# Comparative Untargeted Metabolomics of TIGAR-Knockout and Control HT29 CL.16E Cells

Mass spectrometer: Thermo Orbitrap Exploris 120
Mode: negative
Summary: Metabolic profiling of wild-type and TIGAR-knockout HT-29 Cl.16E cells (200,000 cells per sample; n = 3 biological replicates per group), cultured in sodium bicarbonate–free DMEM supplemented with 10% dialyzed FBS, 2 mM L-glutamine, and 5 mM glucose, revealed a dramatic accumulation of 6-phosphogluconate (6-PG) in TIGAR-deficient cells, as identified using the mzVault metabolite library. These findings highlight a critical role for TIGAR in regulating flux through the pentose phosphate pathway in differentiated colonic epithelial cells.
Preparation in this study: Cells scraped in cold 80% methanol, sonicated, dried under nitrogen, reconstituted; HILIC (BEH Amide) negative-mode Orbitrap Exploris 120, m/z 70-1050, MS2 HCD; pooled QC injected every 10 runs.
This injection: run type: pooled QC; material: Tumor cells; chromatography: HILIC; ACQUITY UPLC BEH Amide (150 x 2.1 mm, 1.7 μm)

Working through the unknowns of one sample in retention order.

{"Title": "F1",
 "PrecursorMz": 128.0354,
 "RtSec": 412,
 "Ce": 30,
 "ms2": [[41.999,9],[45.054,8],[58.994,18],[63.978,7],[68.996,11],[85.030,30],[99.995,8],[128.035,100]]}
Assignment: The ion is C5H6NO3-.

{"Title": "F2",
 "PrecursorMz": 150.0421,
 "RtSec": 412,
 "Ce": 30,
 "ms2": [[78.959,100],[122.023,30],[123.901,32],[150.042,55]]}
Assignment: Tentative composition C5H4N5O-. Some main peaks are unassigned, so the spectrum may be mixed.

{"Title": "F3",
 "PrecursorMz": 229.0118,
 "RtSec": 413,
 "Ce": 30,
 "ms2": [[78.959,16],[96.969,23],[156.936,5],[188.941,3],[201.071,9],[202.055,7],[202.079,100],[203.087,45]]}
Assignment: The ion is C5H10O8P-. Some main peaks are unassigned, so the spectrum may be mixed.

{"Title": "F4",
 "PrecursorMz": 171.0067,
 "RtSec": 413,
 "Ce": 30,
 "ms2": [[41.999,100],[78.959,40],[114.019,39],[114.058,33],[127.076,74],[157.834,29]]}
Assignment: Ion C3H8O6P-, likely [M-H]- of C3H9O6P; structure open. Some main peaks are unassigned, so the spectrum may be mixed.

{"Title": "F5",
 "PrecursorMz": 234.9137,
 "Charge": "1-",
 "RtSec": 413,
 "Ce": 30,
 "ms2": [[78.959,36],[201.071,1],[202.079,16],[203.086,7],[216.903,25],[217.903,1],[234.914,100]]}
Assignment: Likely inorganic or metal-containing ion. (p = 0.80)

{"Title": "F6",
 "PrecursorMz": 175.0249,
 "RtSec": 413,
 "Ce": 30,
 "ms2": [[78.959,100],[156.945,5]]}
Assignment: Tentative composition C6H7O6-. Some main peaks are unassigned, so the spectrum may be mixed.

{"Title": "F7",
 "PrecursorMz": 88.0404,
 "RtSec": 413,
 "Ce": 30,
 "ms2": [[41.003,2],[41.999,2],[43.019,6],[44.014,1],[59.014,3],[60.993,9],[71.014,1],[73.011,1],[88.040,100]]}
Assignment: Mass differences fit CH3NO to 43.019, C2H6O to 41.999. Low-mass fragments fit 71.014 C3H3O2-, 59.014 C2H3O2-, 43.019 C2H3O-, 41.003 C2HO-. Formula: undetermined. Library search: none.

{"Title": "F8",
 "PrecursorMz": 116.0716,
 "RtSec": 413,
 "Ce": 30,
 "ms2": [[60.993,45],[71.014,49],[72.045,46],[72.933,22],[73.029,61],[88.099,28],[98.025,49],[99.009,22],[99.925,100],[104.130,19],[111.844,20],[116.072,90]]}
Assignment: Ion C5H10NO2-, likely [M-H]- of C5H11NO2; structure open. The spectrum may be mixed.

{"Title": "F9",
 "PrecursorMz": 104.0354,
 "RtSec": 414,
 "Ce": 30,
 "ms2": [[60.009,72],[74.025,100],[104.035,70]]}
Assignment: The ion is C3H6NO3-. This scan alone may not settle the call. (p = 0.91).
Ranked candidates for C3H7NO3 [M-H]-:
SERINE, NC(CO)C(=O)O, p=21%
2-methyl-1-oxidoaziridin-1-ium-2,3-diol, CC1(O)C(O)[NH+]1[O-], p=3%
none of these, p=76%
Peak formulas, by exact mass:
104.035 = C3H6NO3- precursor
74.025 = C2H4NO2- (loss of CH2O)
60.009 = CH2NO2- (loss of C2H4O)

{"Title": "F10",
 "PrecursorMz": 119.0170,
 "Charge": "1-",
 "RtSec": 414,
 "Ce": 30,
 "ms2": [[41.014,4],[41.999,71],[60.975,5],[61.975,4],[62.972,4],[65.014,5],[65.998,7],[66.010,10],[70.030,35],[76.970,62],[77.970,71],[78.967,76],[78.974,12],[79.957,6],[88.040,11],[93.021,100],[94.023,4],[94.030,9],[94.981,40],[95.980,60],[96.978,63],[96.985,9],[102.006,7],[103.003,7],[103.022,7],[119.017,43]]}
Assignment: Mass differences fit C3H6 to 76.970. Formula: undetermined. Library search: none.

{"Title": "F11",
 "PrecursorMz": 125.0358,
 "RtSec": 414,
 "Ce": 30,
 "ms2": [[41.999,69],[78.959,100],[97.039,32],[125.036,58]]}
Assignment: Ion C5H5N2O2-, likely [M-H]- of C5H6N2O2; structure open.

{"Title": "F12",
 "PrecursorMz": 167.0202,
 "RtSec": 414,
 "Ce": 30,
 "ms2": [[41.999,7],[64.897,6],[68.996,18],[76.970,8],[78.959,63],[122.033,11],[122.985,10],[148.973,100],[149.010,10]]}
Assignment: Likely inorganic or metal-containing ion. (p = 0.80) The spectrum may be mixed.

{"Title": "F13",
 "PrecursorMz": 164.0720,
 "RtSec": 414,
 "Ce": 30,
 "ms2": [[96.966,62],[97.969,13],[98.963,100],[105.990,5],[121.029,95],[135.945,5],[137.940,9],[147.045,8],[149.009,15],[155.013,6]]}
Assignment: The ion is C9H10NO2-. The spectrum may be mixed.

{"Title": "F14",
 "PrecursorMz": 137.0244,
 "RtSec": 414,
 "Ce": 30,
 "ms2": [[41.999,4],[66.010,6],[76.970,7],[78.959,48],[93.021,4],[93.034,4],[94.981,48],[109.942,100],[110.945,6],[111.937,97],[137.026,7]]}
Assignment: Ion C7H5O3-, likely [M-H]- of C7H6O3; structure open. Some main peaks are unassigned, so the spectrum may be mixed.

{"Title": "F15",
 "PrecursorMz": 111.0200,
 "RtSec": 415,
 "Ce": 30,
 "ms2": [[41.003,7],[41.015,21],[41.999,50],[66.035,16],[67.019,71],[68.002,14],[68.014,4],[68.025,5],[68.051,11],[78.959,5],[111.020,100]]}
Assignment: Ion C4H3N2O2-, likely [M-H]- of C4H4N2O2; structure open. The spectrum may be mixed.

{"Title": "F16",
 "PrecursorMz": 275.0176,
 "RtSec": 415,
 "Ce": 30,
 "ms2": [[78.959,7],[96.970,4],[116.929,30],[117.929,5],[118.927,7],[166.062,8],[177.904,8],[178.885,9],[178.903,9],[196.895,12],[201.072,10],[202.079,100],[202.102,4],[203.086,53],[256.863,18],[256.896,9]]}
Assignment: The ion is C6H12O10P-. Some main peaks are unassigned, so the spectrum may be mixed. The spectrum may be mixed.

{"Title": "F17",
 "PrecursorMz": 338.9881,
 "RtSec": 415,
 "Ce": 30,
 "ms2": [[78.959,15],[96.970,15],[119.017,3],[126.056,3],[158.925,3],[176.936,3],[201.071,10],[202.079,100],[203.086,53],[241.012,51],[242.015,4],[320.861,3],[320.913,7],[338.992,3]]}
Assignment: Tentative composition C6H13O12P2-. The spectrum may be mixed.

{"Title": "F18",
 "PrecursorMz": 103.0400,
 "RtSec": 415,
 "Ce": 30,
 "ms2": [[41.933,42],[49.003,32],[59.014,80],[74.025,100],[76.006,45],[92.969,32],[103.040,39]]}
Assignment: The ion is C4H7O3-.

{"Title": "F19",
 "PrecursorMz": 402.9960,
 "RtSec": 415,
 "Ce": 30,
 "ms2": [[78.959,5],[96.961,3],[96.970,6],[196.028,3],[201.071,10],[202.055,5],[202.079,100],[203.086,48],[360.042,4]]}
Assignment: The ion is C9H13N2O12P2-. This scan alone may not settle the call. Some main peaks are unassigned, so the spectrum may be mixed.
